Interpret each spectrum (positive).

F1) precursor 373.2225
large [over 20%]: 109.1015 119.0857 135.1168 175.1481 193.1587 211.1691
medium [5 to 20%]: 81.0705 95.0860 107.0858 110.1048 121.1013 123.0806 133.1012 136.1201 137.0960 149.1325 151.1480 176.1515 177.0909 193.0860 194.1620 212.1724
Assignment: Likely formula C19H32O7 ([M+H]+, ion C19H33O7+). Class: Fatty Acyls. RT 167 s.
Peak assignments: m/z 81.0705 C6H9+; m/z 95.0860 C7H11+; m/z 107.0858 C8H11+; m/z 109.1015 C8H13+; m/z 119.0857 C9H11+; m/z 121.1013 C9H13+; m/z 123.0806 C8H11O+; m/z 133.1012 C10H13+; m/z 135.1168 C10H15+; m/z 137.0960 C9H13O+; m/z 149.1325 C11H17+; m/z 151.1480 C11H19+; m/z 175.1481 C13H19+; m/z 177.0909 C11H13O2+; m/z 193.0860 C11H13O3+; m/z 193.1587 C13H21O+; m/z 211.1691 C13H23O2+
Possible structures for C19H32O7 [M+H]+ (probability): CC1=CC(=O)CC(C)(C)C1CCC(C)OC1OC(CO)C(O)C(O)C1O: 12%; none of these: 88%

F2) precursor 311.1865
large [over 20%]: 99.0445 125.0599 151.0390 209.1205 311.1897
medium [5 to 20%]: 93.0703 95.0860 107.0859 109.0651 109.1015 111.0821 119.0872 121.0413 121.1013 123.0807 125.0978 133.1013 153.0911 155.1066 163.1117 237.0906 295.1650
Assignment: Small ions: 163.1117 C11H15O+, 155.1066 C9H15O2+, 133.1013 C10H13+, 125.0599 C7H9O2+, 123.0807 C8H11O+, 121.1013 C9H13+, 109.1015 C8H13+, 109.0651 C7H9O+, 107.0859 C8H11+, 99.0445 C5H7O2+, 95.0860 C7H11+, 93.0703 C7H9+. No formula scored well. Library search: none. RT 171 s.

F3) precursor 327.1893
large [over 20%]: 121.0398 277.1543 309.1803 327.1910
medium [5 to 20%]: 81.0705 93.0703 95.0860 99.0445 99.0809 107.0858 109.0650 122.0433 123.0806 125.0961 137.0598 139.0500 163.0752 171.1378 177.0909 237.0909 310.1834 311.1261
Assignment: Small ions: 139.0500 C6H7N2O2+, 125.0961 C8H13O+, 123.0806 C8H11O+, 109.0650 C7H9O+, 107.0858 C8H11+, 99.0809 C6H11O+, 99.0445 C5H7O2+, 95.0860 C7H11+, 93.0703 C7H9+, 81.0705 C6H9+. No formula scored well. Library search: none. RT 167 s.

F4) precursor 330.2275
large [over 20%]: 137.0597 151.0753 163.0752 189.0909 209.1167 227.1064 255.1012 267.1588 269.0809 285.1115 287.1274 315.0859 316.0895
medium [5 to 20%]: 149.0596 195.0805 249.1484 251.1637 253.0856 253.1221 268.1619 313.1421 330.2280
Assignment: Likely formula C17H28O5 ([M+NH4]+, ion C17H32NO5+). Much of the strong signal is not assigned to this ion. RT 166 s.

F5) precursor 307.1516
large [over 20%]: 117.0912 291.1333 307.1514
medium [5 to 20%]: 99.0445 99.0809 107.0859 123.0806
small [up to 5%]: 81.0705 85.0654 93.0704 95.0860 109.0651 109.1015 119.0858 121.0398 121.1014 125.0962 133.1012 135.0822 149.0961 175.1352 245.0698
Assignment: Likely formula C15H24O5 ([M+Na]+, ion C15H24NaO5+). A better scan would help confirm this. RT 172 s.
Peak assignments: m/z 81.0705 C6H9+; m/z 85.0654 C5H9O+; m/z 93.0704 C7H9+; m/z 95.0860 C7H11+; m/z 99.0445 C5H7O2+; m/z 99.0809 C6H11O+; m/z 107.0859 C8H11+; m/z 109.0651 C7H9O+; m/z 109.1015 C8H13+; m/z 117.0912 C6H13O2+; m/z 119.0858 C9H11+; m/z 121.1014 C9H13+; m/z 123.0806 C8H11O+; m/z 125.0962 C8H13O+; m/z 133.1012 C10H13+; m/z 149.0961 C10H13O+; m/z 307.1514 C15H24NaO5+ (precursor)

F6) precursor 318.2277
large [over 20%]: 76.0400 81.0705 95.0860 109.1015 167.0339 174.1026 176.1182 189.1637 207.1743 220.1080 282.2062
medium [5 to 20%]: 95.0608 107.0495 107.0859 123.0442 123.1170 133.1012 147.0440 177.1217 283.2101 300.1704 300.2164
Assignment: Tentative composition C16H32NO5+. RT 174 s.
Peak assignments: m/z 76.0400 C2H6NO2+; m/z 81.0705 C6H9+; m/z 95.0860 C7H11+; m/z 107.0495 C7H7O+; m/z 107.0859 C8H11+; m/z 109.1015 C8H13+; m/z 123.0442 C7H7O2+; m/z 123.1170 C9H15+; m/z 133.1012 C10H13+; m/z 147.0440 C9H7O2+; m/z 189.1637 C14H21+; m/z 207.1743 C14H23O+; m/z 282.2062 C16H28NO3+; m/z 300.2164 C16H30NO4+

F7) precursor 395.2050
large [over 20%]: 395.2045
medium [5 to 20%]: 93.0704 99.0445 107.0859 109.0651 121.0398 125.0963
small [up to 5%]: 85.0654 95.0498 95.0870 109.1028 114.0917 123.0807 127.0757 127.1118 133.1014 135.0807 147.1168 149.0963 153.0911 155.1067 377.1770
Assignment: Likely formula C19H32O7 ([M+Na]+, ion C19H32NaO7+). RT 170 s.
Peak assignments: m/z 85.0654 C5H9O+; m/z 93.0704 C7H9+; m/z 95.0498 C6H7O+; m/z 99.0445 C5H7O2+; m/z 107.0859 C8H11+; m/z 109.0651 C7H9O+; m/z 123.0807 C8H11O+; m/z 125.0963 C8H13O+; m/z 127.0757 C7H11O2+; m/z 127.1118 C8H15O+; m/z 133.1014 C10H13+; m/z 135.0807 C9H11O+; m/z 147.1168 C11H15+; m/z 149.0963 C10H13O+; m/z 153.0911 C9H13O2+; m/z 155.1067 C9H15O2+; m/z 395.2045 C19H32NaO7+ (precursor)

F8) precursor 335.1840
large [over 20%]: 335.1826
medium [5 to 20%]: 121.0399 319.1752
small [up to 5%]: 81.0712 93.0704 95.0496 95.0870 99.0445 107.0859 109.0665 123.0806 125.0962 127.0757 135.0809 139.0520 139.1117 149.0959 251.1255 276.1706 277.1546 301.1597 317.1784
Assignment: Likely formula C17H28O5 ([M+Na]+, ion C17H28NaO5+). A better scan would help confirm this. RT 171 s.
Peak assignments: m/z 93.0704 C7H9+; m/z 95.0496 C6H7O+; m/z 99.0445 C5H7O2+; m/z 107.0859 C8H11+; m/z 123.0806 C8H11O+; m/z 125.0962 C8H13O+; m/z 127.0757 C7H11O2+; m/z 135.0809 C9H11O+; m/z 139.1117 C9H15O+; m/z 149.0959 C10H13O+; m/z 251.1255 C12H20NaO4+; m/z 335.1826 C17H28NaO5+ (precursor)

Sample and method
Listed for the study as a whole: Homo sapiens, environmental samples
Mass spectrometer: Orbitrap (Q-Exactive)
Preparation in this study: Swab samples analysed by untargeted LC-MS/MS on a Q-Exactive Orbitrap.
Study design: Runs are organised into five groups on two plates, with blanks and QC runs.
Material: swab
Accession: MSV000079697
